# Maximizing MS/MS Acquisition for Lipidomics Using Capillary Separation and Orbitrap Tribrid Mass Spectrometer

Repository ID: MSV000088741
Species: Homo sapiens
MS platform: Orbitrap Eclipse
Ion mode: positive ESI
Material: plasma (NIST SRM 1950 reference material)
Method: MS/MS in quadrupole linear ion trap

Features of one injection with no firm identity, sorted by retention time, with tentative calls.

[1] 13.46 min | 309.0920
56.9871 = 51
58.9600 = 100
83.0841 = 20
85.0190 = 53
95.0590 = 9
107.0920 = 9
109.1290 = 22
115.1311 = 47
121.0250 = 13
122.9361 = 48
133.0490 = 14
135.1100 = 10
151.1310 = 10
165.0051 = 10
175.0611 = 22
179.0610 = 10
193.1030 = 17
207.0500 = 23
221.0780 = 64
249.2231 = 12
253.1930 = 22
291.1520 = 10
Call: Unassigned.

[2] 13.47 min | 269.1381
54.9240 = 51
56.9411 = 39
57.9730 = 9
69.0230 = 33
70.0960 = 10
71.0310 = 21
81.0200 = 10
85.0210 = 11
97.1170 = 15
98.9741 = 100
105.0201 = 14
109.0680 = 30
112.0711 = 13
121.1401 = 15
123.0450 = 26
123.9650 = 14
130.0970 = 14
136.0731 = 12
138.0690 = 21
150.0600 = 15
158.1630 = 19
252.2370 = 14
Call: No annotation.

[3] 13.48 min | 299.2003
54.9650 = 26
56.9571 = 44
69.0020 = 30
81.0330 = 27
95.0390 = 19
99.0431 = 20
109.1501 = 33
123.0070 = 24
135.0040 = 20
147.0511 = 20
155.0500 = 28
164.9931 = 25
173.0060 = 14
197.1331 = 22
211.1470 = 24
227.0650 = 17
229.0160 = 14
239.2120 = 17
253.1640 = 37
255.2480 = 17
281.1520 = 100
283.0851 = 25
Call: No annotation.

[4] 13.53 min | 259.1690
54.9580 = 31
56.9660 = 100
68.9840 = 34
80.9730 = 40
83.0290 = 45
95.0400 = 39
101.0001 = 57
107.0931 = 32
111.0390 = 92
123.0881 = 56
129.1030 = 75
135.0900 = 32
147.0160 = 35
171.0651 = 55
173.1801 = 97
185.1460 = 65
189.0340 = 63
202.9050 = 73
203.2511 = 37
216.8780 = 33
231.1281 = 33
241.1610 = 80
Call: Unknown.

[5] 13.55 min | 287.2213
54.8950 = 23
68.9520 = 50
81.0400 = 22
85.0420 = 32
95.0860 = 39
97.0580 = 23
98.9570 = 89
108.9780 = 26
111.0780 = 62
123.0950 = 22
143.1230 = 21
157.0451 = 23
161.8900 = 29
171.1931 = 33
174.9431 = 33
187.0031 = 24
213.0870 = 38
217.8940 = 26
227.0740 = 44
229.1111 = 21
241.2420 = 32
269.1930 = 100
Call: Ion formula probably C16H31O4+. This scan alone may not settle the call. Much of the strong signal is not assigned to this ion.

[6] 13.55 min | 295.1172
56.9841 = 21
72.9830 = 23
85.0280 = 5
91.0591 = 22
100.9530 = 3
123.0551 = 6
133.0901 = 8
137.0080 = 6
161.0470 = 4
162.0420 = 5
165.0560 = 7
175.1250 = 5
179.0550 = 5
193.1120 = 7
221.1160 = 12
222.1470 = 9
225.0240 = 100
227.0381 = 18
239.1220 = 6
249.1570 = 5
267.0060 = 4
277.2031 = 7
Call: Neutral losses: C2H2O3 to 221.1160.

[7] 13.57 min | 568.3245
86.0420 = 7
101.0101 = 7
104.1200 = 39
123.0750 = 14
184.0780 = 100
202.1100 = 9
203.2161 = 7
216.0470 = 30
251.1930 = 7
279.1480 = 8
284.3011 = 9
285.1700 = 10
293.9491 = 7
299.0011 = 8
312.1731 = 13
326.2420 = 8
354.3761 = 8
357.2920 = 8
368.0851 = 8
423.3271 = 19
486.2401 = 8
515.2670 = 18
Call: Ion formula probably C26H51NO10P+.

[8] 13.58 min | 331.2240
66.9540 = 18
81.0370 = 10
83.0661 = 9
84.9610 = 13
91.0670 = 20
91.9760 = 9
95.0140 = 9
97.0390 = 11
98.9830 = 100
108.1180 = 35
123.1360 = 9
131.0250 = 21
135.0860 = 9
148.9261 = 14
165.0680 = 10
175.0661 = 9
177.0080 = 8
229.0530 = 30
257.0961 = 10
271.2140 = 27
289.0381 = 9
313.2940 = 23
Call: No annotation.

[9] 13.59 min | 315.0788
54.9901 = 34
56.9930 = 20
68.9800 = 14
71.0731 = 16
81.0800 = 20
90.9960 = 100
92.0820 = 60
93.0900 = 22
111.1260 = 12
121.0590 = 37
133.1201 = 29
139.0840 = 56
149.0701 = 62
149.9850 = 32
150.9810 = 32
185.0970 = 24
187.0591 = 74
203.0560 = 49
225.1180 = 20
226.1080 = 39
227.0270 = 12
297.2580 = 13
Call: Composition C19H13FNaO2+; not identified further. Another ion of the same compound would help confirm this. Much of the strong signal is not assigned to this ion.

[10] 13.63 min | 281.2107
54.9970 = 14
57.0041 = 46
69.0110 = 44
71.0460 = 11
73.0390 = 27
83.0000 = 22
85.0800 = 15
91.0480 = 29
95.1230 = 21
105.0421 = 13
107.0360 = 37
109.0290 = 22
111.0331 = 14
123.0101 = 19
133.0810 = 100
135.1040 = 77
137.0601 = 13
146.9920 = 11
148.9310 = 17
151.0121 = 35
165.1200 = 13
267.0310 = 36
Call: No confident match or formula.

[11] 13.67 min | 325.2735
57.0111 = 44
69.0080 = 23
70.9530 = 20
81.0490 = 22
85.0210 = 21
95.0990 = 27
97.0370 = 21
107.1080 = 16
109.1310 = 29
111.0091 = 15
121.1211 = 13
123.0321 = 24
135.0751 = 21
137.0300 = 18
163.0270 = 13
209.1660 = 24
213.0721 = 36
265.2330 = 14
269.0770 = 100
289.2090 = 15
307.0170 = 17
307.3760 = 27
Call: Unassigned.

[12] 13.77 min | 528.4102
57.0260 = 18
71.0731 = 30
87.0120 = 8
89.1050 = 97
114.0551 = 7
116.9700 = 9
119.0181 = 5
133.0361 = 100
141.0380 = 7 C3H9O6+
160.9521 = 6
175.0150 = 7
177.1140 = 50 C11H15NO+•
221.2140 = 12
229.2261 = 13
273.2850 = 7
283.1370 = 7 C11H23O8+
327.1781 = 7
371.2770 = 18
408.4431 = 5
457.3520 = 6 C26H49O6+ (loss of H9NO3)
467.3831 = 5
511.4830 = 36
Call: Composition C26H58NO9+; not identified further. Likely class: Organooxygen compounds. This scan alone may not settle the call. Confidence 0.93.

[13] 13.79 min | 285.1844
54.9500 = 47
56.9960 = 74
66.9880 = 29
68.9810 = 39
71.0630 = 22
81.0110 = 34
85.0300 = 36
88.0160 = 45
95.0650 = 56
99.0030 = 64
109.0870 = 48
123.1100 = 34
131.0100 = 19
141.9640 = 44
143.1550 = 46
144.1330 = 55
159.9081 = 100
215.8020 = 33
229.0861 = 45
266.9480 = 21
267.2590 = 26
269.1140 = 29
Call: Not annotated.

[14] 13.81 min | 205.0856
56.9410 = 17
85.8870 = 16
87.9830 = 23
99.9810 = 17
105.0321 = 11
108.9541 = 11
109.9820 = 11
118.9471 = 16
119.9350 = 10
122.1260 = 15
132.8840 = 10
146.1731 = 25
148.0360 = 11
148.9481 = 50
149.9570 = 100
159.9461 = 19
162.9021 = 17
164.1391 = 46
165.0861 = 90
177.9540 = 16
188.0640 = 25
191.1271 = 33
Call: Unassigned.

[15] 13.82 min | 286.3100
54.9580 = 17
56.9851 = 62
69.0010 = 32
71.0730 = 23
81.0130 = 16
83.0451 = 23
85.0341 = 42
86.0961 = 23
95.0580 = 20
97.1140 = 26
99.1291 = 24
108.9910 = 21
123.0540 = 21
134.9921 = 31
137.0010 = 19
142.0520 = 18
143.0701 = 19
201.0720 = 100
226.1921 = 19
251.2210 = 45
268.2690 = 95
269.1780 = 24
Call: Not annotated.

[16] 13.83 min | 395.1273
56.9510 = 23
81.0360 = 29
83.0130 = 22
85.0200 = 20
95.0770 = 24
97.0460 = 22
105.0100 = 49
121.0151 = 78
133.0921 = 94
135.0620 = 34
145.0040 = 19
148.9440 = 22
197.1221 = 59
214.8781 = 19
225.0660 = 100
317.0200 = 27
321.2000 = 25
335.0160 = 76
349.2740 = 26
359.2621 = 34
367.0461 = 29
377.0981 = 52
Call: Ion formula probably C18H23N2O6S+.

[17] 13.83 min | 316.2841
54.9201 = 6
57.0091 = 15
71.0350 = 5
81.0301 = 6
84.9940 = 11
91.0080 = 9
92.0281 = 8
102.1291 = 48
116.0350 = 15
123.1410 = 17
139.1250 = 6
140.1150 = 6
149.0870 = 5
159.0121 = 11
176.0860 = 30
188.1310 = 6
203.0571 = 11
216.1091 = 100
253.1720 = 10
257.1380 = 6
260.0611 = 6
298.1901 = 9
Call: Ion formula probably C18H38NO3+. This scan alone may not settle the call.

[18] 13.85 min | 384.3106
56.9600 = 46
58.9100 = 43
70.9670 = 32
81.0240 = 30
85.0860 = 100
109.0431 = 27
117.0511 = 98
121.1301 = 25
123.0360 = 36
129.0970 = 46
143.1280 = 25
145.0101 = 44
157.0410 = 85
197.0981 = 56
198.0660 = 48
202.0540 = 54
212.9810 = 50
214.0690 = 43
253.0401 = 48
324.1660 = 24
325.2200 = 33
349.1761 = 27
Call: No confident match or formula.

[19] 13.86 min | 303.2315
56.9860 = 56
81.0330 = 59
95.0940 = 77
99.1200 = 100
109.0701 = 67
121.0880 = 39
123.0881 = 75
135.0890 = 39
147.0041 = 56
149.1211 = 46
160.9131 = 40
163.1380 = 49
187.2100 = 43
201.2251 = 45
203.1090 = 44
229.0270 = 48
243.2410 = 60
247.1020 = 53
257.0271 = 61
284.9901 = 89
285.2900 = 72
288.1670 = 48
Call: Ion formula probably C20H31O2+. This scan alone may not settle the call. Much of the strong signal is not assigned to this ion.

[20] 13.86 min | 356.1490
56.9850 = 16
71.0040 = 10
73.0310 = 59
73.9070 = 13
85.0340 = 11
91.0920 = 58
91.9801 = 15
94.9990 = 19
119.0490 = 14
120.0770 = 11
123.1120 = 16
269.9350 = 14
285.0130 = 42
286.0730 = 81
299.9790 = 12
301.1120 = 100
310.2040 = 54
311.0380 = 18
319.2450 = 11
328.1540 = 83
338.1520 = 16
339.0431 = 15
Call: Ion formula probably C20H22NO5+.

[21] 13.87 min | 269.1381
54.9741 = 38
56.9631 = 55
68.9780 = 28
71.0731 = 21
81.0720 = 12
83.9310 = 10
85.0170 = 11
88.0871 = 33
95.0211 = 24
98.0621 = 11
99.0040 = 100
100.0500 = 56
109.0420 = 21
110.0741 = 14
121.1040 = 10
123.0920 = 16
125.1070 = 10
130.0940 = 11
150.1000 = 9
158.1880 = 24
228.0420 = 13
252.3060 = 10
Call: Ion formula probably C14H21O5+. Another ion of the same compound would help confirm this. Much of the strong signal is not assigned to this ion.

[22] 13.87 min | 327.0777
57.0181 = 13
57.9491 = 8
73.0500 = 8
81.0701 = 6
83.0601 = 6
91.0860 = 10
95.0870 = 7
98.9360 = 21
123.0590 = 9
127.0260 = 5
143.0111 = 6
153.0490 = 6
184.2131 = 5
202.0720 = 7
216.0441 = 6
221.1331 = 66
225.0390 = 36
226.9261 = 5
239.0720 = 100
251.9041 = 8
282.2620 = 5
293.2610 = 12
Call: No confident match or formula.
